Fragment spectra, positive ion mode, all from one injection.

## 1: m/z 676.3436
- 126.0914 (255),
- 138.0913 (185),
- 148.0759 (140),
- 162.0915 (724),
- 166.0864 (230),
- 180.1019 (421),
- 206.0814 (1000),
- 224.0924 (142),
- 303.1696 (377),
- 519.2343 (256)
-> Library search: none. Formula: undetermined. tR 4.2 min.

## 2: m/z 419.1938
- 126.0914 (16) C7H12NO+,
- 146.0576 (13) C7H9NNaO+,
- 147.0655 (48) C6H11O4+,
- 180.1020 (59) C10H14NO2+,
- 188.0684 (82) C9H11NNaO2+,
- 294.1094 (282) C16H17NNaO3+,
- 294.1353 (16),
- 295.1133 (33),
- 295.1431 (75),
- 419.1943 (1000) C23H28N2NaO4+ (precursor)
-> Tentative composition C23H28N2NaO4+. tR 4.2 min.

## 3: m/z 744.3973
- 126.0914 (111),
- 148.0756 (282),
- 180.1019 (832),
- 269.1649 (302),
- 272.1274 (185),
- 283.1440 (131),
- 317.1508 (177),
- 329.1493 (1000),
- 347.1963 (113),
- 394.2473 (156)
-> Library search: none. Formula: undetermined. tR 4.2 min.

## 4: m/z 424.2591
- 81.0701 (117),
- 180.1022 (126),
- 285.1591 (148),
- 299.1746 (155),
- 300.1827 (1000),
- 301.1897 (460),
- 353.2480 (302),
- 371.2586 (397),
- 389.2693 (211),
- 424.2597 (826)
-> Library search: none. Ranked ion formulas (unconfirmed): C25H34N3O3+ (score 0.63, explains 94%). The first would be C25H33N3O3 as [M+H]+. Assuming C25H34N3O3+: fragment formulas: 353.2480 C24H33O2+, 301.1897 C18H25N2O2+, 299.1746 C18H23N2O2+, 285.1591 C17H21N2O2+, 180.1022 C10H14NO2+, 81.0701 C6H9+. tR 4.2 min.

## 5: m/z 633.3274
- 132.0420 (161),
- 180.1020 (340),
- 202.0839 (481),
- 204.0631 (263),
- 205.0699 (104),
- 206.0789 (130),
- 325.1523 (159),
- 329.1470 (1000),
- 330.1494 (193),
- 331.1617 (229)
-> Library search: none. Formula: undetermined. tR 4.2 min.

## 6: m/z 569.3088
- 146.0577 (160) C7H9NNaO+,
- 180.1020 (112) C10H14NO2+,
- 202.0839 (96) C10H13NNaO2+,
- 277.1671 (125),
- 321.1572 (1000),
- 322.1642 (441),
- 323.1721 (245),
- 445.2363 (101),
- 446.2414 (561),
- 569.3103 (556) C32H42N4NaO4+ (precursor)
-> Likely formula C32H42N4O4 ([M+Na]+, ion C32H42N4NaO4+). This ion alone may not settle the call. tR 4.2 min.

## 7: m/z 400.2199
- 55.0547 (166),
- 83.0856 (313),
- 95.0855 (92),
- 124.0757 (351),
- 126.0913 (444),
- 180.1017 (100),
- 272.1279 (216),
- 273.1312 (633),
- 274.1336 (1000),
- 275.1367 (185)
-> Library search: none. Formula: undetermined. Small ions: 95.0855 C7H11+, 83.0856 C6H11+, 55.0547 C4H7+. tR 4.3 min.

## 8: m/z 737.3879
- 70.0654 (153) C4H8N+,
- 84.0808 (136) C5H10N+,
- 86.0966 (108) C5H12N+,
- 126.0914 (154) C7H12NO+,
- 166.0863 (186) C9H12NO2+,
- 168.1020 (145) C9H14NO2+,
- 180.1018 (1000) C10H14NO2+,
- 301.1534 (101) C17H21N2O3+,
- 303.1692 (141) C17H23N2O3+,
- 419.1927 (185) C20H27N4O6+
-> Likely formula C43H52N4O7 ([M+H]+, ion C43H53N4O7+). Likely class: Ibogan-type alkaloids. tR 4.3 min.

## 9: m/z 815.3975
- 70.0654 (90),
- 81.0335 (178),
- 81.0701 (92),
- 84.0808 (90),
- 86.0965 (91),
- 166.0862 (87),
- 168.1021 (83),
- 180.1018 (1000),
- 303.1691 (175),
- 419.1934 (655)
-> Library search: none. Formula: undetermined. Small ions: 86.0965 C5H12N+, 84.0808 C5H10N+, 81.0701 C6H9+, 70.0654 C4H8N+. tR 4.3 min.

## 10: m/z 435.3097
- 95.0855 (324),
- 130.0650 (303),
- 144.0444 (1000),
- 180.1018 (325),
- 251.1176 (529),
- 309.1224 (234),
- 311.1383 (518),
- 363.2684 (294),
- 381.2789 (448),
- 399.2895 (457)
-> Tentative composition C26H43O5+. Much of the strong signal is not assigned to this ion. tR 4.3 min.

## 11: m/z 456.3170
- 59.0496 (695) C3H7O+,
- 103.0753 (150) C5H11O2+,
- 117.0909 (69) C6H13O2+,
- 126.0913 (32),
- 131.0703 (1000) C6H11O3+,
- 132.0735 (33),
- 180.1019 (91) C10H14NO2+,
- 189.1123 (44) C9H17O4+,
- 447.3471 (34)
-> Likely formula C21H42O9 ([M+NH4]+, ion C21H46NO9+). A better scan would help confirm this. tR 4.3 min.
Chance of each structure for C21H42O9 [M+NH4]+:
CC(O)COC(C)COC(C)COC(C)COC(C)COC(C)COC(C)C(=O)O (in silico) (0.11)
CC(O)COC(C)COC(C)COC(C)COC(C)COC(C)COCCC(=O)O (0.03)
other (0.86)

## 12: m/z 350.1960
- 81.0699 (210) C6H9+,
- 86.0965 (983) C5H12N+,
- 95.0855 (252) C7H11+,
- 121.1011 (246) C9H13+,
- 132.1019 (268) C6H14NO2+,
- 177.0550 (213) C10H9O3+,
- 191.1066 (1000) C12H15O2+,
- 226.0901 (222),
- 331.1541 (439),
- 332.1559 (220)
-> Likely formula C19H27NO5 ([M+H]+, ion C19H28NO5+). tR 4.3 min.

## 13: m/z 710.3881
- 83.0857 (97) C6H11+,
- 126.0913 (100) C7H12NO+,
- 163.0865 (103) C9H11N2O+,
- 180.1019 (1000) C10H14NO2+,
- 212.0739 (151),
- 293.1280 (312) C18H17N2O2+,
- 418.1432 (163) C28H20NO3+,
- 460.2225 (208) C27H30N3O4+,
- 585.3072 (124) C34H41N4O5+,
- 710.3912 (226) C41H52N5O6+ (precursor)
-> Tentative composition C41H52N5O6+. A better scan would help confirm this. tR 4.3 min.

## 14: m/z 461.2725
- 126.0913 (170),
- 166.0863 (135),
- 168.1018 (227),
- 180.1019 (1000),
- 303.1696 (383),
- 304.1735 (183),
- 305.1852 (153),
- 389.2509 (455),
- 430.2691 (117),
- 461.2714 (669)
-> Tentative composition C21H42NaO9+. This ion alone may not settle the call. Much of the strong signal is not assigned to this ion. tR 4.3 min.

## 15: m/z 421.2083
- 81.0700 (33) C6H9+,
- 83.0856 (30) C6H11+,
- 126.0913 (26) C7H12NO+,
- 130.0651 (61) C9H8N+,
- 148.0733 (58) C7H11NNaO+,
- 166.0864 (31) C9H12NO2+,
- 277.2160 (41),
- 295.1435 (159) C18H19N2O2+,
- 296.1510 (55),
- 421.2097 (1000) C23H30N2NaO4+ (precursor)
-> Likely formula C23H30N2O4 ([M+Na]+, ion C23H30N2NaO4+). This ion alone may not settle the call. tR 4.3 min.

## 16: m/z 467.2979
- 69.0702 (273) C5H9+,
- 81.0700 (1000) C6H9+,
- 85.0649 (676) C5H9O+,
- 93.0700 (277) C7H9+,
- 95.0854 (329) C7H11+,
- 99.0804 (912) C6H11O+,
- 124.0756 (277),
- 133.1011 (355) C10H13+,
- 160.0757 (316),
- 180.1019 (417)
-> Tentative composition C26H43O7+. tR 4.3 min.

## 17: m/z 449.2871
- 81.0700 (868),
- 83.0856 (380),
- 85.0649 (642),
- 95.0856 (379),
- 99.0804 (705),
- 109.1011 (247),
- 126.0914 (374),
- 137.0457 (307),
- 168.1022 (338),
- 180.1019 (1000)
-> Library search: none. Formula: undetermined. Small ions: 109.1011 C8H13+, 95.0856 C7H11+, 83.0856 C6H11+, 81.0700 C6H9+. tR 4.3 min.

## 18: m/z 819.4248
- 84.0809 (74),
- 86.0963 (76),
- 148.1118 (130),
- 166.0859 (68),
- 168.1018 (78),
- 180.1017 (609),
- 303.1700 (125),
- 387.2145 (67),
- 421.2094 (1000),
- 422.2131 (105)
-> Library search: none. Formula: undetermined. Small ions: 148.1118 C10H14N+, 86.0963 C5H12N+, 84.0809 C5H10N+. tR 4.3 min.

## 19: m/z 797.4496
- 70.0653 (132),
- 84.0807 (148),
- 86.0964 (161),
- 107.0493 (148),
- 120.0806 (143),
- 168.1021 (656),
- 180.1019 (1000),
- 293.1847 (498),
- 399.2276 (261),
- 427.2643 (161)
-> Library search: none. Formula: undetermined. Small ions: 120.0806 C8H10N+, 107.0493 C7H7O+, 86.0964 C5H12N+, 84.0807 C5H10N+, 70.0653 C4H8N+. Commonly read as 86.0964 (leucine or isoleucine immonium), though other structures fit. tR 4.3 min.

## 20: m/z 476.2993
- 70.0653 (52) C4H8N+,
- 86.0964 (93) C5H12N+,
- 112.0758 (52) C6H10NO+,
- 159.0804 (109) C11H11O+,
- 180.1019 (108) C10H14NO2+,
- 191.1066 (175) C12H15O2+,
- 264.1586 (53) C15H22NO3+,
- 282.1690 (102) C15H24NO4+,
- 434.2534 (133) C24H36NO6+ (C3H6 lost),
- 476.3006 (1000) C27H42NO6+ (precursor)
-> Tentatively COCCc1ccc(OCC(O)CN(CC(O)COc2ccc(CCOC)cc2)C(C)C)cc1 (C27H41NO6, [M+H]+). Likely class: Phenol ethers. tR 4.3 min.
Chance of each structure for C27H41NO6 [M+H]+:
COCCc1ccc(OCC(O)CN(CC(O)COc2ccc(CCOC)cc2)C(C)C)cc1 (0.58)
other (0.42)

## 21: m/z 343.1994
- 81.0699 (81) C6H9+,
- 83.0854 (104) C6H11+,
- 95.0855 (66) C7H11+,
- 126.0916 (95) C7H12NO+,
- 202.0834 (149) C10H13NNaO2+,
- 269.1164 (87) C15H18NaO3+ (C3H10N2 lost),
- 287.1263 (88),
- 293.1095 (158),
- 325.1501 (74),
- 343.1982 (1000) C18H28N2NaO3+ (precursor)
-> Tentative composition C18H28N2NaO3+. This ion alone may not settle the call. tR 4.4 min.

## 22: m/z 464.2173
- 130.0650 (179) C9H8N+,
- 166.0862 (383) C9H12NO2+,
- 180.1018 (143) C10H14NO2+,
- 295.1434 (1000) C18H19N2O2+,
- 296.1465 (91),
- 335.1595 (58) C17H23N2O5+,
- 347.1601 (44) C18H23N2O5+
-> Likely formula C26H29N3O5 ([M+H]+, ion C26H30N3O5+). tR 4.4 min.
Chance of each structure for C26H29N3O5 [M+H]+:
Cc1c(O)[nH]c(Cc2[nH]c(Cc3c[nH]c4ccccc34)c(C)c2CCC(=O)O)c1CCC(=O)O (in silico) (0.07)
Cc1c(O)[nH]c(Cc2[nH]c(Cc3cc4ccccc4[nH]3)c(C)c2CCC(=O)O)c1CCC(=O)O (in silico) (0.06)
other (0.87)

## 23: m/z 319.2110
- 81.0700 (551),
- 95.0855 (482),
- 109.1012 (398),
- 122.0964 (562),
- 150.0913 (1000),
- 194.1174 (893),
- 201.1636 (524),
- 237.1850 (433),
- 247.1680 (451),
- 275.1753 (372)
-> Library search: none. Formula: undetermined. Small ions: 122.0964 C8H12N+, 109.1012 C8H13+, 95.0855 C7H11+, 81.0700 C6H9+. tR 4.4 min.

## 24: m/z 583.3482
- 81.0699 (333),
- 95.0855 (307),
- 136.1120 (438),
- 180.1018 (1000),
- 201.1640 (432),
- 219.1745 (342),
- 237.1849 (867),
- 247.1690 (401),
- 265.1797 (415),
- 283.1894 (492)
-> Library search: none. Formula: undetermined. Small ions: 136.1120 C9H14N+, 95.0855 C7H11+, 81.0699 C6H9+. tR 4.4 min.

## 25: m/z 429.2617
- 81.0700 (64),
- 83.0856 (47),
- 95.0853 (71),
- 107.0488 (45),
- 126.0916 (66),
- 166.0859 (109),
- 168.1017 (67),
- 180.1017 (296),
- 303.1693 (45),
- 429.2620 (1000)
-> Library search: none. Formula: undetermined. Small ions: 126.0916 C7H12NO+, 95.0853 C7H11+, 83.0856 C6H11+, 81.0700 C6H9+. tR 4.4 min.

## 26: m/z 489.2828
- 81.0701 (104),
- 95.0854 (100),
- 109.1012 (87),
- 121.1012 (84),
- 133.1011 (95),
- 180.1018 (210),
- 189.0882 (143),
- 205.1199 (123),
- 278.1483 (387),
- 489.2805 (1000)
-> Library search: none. Formula: undetermined. Small ions: 133.1011 C10H13+, 121.1012 C9H13+, 109.1012 C8H13+, 95.0854 C7H11+, 81.0701 C6H9+. tR 4.4 min.

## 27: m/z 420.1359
- 127.0353 (667),
- 130.0651 (129) C9H8N+,
- 166.0862 (49) C9H12NO2+,
- 295.0918 (1000) C19H13F2O+,
- 295.1400 (88),
- 296.0950 (52),
- 377.1307 (60) C19H19F2N2O4+ (HNCO lost),
- 401.3036 (32),
- 420.1365 (599) C20H20F2N3O5+ (precursor)
-> Likely Dolutegravir, CC1CCOC2Cn3cc(C(=O)NCc4ccc(F)cc4F)c(=O)c(O)c3C(=O)N12 (C20H19F2N3O5, [M+H]+). Likely class: Pyridines and derivatives. tR 4.4 min.
Chance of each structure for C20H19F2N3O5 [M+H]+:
Dolutegravir, CC1CCOC2Cn3cc(C(=O)NCc4ccc(F)cc4F)c(=O)c(O)c3C(=O)N12 (0.85)
COc1c2n(cc(C(=O)NCc3ccc(F)cc3F)c1=O)CC1OCC(C)N1C2=O (0.05)
other (0.10)

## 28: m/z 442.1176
- 55.0547 (272) C4H7+,
- 83.0856 (496) C6H11+,
- 108.0807 (114) C7H10N+,
- 124.0757 (180) C7H10NO+,
- 126.0913 (841) C7H12NO+,
- 168.1019 (243) C9H14NO2+,
- 180.1017 (113) C10H14NO2+,
- 299.0630 (125),
- 317.0742 (285),
- 442.1185 (1000) C20H19F2N3NaO5+ (precursor)
-> [M+Na]+ of C20H19F2N3O5; probably Dolutegravir, CC1CCOC2Cn3cc(C(=O)NCc4ccc(F)cc4F)c(=O)c(O)c3C(=O)N12 or a near isomer. tR 4.4 min.
Chance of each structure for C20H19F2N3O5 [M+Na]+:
Dolutegravir, CC1CCOC2Cn3cc(C(=O)NCc4ccc(F)cc4F)c(=O)c(O)c3C(=O)N12 (0.44)
COc1c2n(cc(C(=O)NCc3ccc(F)cc3F)c1=O)CC1OCC(C)N1C2=O (0.03)
other (0.53)

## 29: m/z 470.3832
- 81.0700 (88) C6H9+,
- 109.1011 (66) C8H13+,
- 124.0757 (107),
- 180.1018 (1000) C10H14NO2+,
- 181.1052 (74),
- 303.1693 (395),
- 345.1807 (82),
- 381.3152 (266) C27H41O+ (H11NO4 lost),
- 399.3261 (196) C27H43O2+ (H9NO3 lost),
- 417.3370 (91) C27H45O3+ (2 H2O + NH3 lost)
-> Tentative composition C27H52NO5+. tR 4.4 min.

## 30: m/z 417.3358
- 81.0700 (390) C6H9+,
- 95.0855 (426) C7H11+,
- 107.0855 (347) C8H11+,
- 109.1011 (365) C8H13+,
- 145.1012 (336) C11H13+,
- 159.1167 (383) C12H15+,
- 294.1359 (478),
- 302.1408 (475),
- 381.3153 (650) C27H41O+ (2 H2O lost),
- 399.3260 (1000) C27H43O2+ (H2O lost)
-> Likely formula C27H48O5 ([M+H-2H2O]+, ion C27H45O3+). Likely class: Steroids and steroid derivatives. tR 4.4 min.
Chance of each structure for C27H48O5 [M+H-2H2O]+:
CC(CO)CC(O)CC(C)C1CCC2C3C(O)CC4CC(O)CCC4(C)C3CC(O)C12C (0.06)
Latimerol, CC(CCCC(CO)CO)C1CCC2C3C(O)CC4CC(O)CCC4(C)C3CC(O)C12C (0.05)
5beta-Bufol, CC(CCCC(C)(O)CO)C1CCC2C3C(O)CC4CC(O)CCC4(C)C3CC(O)C12C (0.04)
other (0.85)

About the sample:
Organism: Homo sapiens
Acquired on: Q Exactive
Study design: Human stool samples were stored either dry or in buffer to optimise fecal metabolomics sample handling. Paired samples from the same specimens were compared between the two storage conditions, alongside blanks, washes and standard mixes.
Treatment: stored dry (no buffer)
Method: C18 RP UHPLC positive, Q Exactive
Material: stool
Project: Neurogerm Core buffer-stored samples.
Keywords: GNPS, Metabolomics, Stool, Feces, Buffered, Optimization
